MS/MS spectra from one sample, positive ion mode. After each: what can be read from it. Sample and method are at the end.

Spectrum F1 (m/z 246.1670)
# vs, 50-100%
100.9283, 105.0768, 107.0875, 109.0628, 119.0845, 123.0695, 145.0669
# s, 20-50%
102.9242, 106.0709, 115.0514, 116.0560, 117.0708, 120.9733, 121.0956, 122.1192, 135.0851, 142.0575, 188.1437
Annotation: No annotation. Elutes at 26.7 min.

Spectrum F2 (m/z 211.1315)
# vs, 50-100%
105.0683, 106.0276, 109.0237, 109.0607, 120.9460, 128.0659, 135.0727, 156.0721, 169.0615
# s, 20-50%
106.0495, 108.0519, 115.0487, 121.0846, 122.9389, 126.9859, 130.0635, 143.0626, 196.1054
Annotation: No confident match or formula. Elutes at 26.7 min.

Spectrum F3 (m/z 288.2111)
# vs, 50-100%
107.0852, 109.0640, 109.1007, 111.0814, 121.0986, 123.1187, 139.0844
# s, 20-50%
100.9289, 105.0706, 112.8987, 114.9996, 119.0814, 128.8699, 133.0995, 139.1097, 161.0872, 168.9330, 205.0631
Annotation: Unassigned. Elutes at 26.7 min.

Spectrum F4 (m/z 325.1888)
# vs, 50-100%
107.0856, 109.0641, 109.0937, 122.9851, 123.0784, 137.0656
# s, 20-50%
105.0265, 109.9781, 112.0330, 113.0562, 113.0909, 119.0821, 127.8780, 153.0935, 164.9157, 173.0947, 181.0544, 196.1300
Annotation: Small ions: 119.0821 C4H11N2O2+, 107.0856 C8H11+. Elutes at 26.7 min.

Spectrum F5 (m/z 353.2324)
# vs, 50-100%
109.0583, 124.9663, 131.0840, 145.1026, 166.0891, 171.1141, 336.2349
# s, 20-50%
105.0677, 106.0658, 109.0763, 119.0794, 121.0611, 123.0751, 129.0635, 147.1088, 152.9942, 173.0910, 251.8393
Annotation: Tentative composition C20H33O5+. Some main peaks are unassigned, so the spectrum may be mixed. Elutes at 26.7 min.

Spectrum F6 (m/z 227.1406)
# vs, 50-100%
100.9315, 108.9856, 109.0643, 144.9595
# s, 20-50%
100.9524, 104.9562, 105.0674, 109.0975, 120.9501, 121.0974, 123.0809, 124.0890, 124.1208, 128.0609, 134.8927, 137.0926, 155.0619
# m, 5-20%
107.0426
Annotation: Small ions: 121.0974 C4H13N2O2+. Elutes at 26.8 min.

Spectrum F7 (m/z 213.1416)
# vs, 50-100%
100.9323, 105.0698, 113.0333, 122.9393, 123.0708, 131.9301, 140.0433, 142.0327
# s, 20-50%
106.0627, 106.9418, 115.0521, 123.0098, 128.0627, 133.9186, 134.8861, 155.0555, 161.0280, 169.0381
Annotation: No confident match or formula. Elutes at 26.8 min.

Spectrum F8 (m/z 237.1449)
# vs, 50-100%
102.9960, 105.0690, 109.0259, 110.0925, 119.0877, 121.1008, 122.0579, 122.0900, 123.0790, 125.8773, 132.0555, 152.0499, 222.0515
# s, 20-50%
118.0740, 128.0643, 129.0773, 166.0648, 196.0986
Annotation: Small ions: 132.0555 C7H6N3+. Elutes at 26.8 min.

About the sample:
Listed for the study as a whole: rat, mouse
MS platform: 6530 QTOF/MS
Preparation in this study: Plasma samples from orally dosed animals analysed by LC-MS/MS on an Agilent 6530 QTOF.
Sample: time: 2 h; material: plasma
Data set: sildenafil oral dosing in vivo data at rat, mouse
Tags: sildenafil, in vivo, oral dosing, rat, mouse
